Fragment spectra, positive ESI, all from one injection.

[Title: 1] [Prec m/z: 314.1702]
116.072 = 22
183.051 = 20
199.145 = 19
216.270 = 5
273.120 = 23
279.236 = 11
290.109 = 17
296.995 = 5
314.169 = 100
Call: Ion formula C17H25NNaO3+; adduct and structure open. This ion alone may not settle the call. It comes off at 5.1 min.

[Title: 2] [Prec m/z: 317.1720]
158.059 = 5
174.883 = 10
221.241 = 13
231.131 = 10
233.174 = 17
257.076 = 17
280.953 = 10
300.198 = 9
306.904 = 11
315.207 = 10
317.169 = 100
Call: Ion formula C17H26NaO4+; adduct and structure open. This ion alone may not settle the call. It comes off at 5.1 min.

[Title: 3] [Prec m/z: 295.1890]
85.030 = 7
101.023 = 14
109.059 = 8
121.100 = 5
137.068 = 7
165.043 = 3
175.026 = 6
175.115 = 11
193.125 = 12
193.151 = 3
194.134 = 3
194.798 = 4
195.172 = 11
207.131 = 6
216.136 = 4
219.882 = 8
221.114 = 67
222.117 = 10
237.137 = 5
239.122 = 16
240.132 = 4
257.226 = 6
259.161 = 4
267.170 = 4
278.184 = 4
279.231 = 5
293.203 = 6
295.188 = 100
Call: Likely formula C17H26O4 ([M+H]+, ion C17H27O4+). It comes off at 5.1 min.

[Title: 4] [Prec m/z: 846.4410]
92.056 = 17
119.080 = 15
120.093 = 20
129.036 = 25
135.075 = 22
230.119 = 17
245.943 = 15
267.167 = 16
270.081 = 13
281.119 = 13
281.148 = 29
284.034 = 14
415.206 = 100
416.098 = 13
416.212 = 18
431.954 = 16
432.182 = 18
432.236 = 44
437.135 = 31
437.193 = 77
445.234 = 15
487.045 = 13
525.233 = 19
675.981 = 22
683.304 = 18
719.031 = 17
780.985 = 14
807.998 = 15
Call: Tentative composition C48H64NO12+. This ion alone may not settle the call. Estimated probability 0.73. It comes off at 5.2 min.
Peaks: 230.119 C14H16NO2+; 270.081 C8H16NO9+; 281.119 C18H17O3+; 415.206 C31H27O+; 416.098 C20H18NO9+; 416.212 C16H34NO11+; 445.234 C29H33O4+; 525.233 C26H37O11+; 683.304 C37H47O12+

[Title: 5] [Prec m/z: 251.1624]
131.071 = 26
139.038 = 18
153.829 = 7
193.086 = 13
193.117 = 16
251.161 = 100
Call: Tentative composition C15H23O3+. Estimated probability 0.54. It comes off at 5.3 min.
Chance of each structure for C15H22O3 [M+H]+: Octylparaben, CCCCCCCCOC(=O)c1ccc(O)cc1 0.30; 2-Ethylhexyl salicylate, CCCCC(CC)COC(=O)c1ccccc1O 0.05; none of these 0.65
Peaks: 131.071 C6H11O3+; 139.038 C7H7O3+; 193.086 C11H13O3+ loss of C4H10; 251.161 precursor

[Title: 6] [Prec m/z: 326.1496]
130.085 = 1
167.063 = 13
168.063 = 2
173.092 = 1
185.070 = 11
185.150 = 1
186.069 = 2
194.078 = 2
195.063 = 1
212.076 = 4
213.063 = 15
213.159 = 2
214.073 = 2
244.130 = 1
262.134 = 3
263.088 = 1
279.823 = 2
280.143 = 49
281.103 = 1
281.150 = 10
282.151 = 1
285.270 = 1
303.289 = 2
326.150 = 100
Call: Likely formula C18H19N3O3 ([M+H]+, ion C18H20N3O3+). This scan alone may not settle the call. Estimated probability 0.77. It comes off at 5.3 min.
Peaks: 185.070 C11H9N2O+; 213.063 C12H9N2O2+; 262.134 C17H16N3+ loss of CH2O2 + H2O; 280.143 C17H18N3O+ loss of CH2O2; 326.150 precursor

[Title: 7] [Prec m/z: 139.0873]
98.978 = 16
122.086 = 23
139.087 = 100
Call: Tentative composition C7H11N2O+. This scan alone may not settle the call. It comes off at 5.4 min.

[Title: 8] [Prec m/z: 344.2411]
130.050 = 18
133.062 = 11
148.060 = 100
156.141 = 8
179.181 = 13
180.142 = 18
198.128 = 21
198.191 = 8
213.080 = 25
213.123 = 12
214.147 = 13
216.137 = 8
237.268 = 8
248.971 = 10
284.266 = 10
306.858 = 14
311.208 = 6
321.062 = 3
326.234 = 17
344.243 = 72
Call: Likely formula C18H33NO5 ([M+H]+, ion C18H34NO5+). Estimated probability 0.77. It comes off at 5.5 min.
Peaks: 130.050 C5H8NO3+; 148.060 C5H10NO4+; 179.181 C13H23+; 326.234 C18H32NO4+ loss of H2O; 344.243 precursor

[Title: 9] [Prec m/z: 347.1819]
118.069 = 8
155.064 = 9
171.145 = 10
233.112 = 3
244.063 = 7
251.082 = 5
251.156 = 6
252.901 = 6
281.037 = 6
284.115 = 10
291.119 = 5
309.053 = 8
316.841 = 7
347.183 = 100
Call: Tentative composition C18H28NaO5+. This ion alone may not settle the call. It comes off at 5.7 min.

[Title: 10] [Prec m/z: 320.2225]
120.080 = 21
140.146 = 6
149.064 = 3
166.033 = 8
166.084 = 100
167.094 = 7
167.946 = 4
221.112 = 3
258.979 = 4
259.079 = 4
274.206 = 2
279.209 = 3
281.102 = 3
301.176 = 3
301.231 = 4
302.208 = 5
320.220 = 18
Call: Tentative composition C19H30NO3+. This scan alone may not settle the call. Some main peaks are unassigned, so the spectrum may be mixed. It comes off at 5.7 min.

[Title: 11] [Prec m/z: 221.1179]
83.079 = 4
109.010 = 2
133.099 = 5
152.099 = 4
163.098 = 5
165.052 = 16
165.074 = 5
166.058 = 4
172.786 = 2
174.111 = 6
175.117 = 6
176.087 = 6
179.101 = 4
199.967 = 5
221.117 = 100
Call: Tentative composition C13H17O3+. This scan alone may not settle the call. It comes off at 5.7 min.

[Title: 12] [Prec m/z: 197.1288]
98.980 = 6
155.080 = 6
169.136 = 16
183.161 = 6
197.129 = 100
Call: Tentative composition C10H17N2O2+. This scan alone may not settle the call. It comes off at 5.8 min.

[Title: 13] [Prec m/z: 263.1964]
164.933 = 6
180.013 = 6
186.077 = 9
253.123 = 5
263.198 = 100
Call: Tentative composition C15H28NaO2+. This ion alone may not settle the call. It comes off at 5.9 min.

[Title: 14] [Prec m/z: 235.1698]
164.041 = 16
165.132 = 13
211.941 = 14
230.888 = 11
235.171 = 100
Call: Tentative composition C15H23O2+. This scan alone may not settle the call. It comes off at 5.9 min.

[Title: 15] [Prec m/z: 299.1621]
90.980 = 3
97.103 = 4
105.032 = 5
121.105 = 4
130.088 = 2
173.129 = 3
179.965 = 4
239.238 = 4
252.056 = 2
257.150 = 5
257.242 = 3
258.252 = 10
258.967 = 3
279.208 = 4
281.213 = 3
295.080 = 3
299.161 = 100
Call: Ion formula C17H24NaO3+; adduct and structure open. This ion alone may not settle the call. It comes off at 6.0 min.

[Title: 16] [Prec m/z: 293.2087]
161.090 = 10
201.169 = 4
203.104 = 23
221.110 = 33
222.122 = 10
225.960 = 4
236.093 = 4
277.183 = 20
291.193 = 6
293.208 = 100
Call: Tentative composition C18H29O3+. This scan alone may not settle the call. It comes off at 6.0 min.

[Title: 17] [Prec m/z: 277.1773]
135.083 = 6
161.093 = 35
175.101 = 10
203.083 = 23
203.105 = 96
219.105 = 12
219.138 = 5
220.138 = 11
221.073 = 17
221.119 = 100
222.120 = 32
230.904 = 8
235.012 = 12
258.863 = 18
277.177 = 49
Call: Ion formula C17H25O3+; adduct and structure open. This scan alone may not settle the call. Estimated probability 0.96. It comes off at 6.0 min.
Peaks: 203.105 C13H15O2+ loss of C4H10O; 219.138 C14H19O2+ loss of C3H6O; 221.119 C13H17O3+ loss of C4H8; 277.177 precursor

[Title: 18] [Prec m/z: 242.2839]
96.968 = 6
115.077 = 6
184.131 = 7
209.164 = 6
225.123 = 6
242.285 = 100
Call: Tentative composition C16H36N+. It comes off at 6.1 min.

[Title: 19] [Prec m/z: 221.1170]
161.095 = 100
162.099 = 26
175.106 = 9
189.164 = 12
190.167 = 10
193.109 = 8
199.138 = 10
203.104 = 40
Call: Tentative composition C13H17O3+. This scan alone may not settle the call. Estimated probability 0.84. It comes off at 6.1 min.
Peaks: 161.095 C11H13O+ loss of C2H4O2

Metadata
Species: Staphylococcus epidermidis
Acquired on: maXis
Sample metadata: extract: methanol; medium: Tryptic Soy Broth; material: bacterial culture supernatant extract; setting: healthy human skin isolate
Dataset: Staphylococcus healthy skin isolates
Repository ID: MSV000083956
